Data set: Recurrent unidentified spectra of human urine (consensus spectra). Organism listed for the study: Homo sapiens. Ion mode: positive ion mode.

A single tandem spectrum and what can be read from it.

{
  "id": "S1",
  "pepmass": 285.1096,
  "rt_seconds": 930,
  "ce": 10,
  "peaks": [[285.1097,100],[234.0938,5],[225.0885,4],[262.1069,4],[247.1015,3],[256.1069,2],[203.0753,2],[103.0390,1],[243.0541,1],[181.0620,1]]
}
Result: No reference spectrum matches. No confident formula. Mass differences fit C2H4O2 to 225.0885. By mass alone: 103.0390 C4H7O3+.
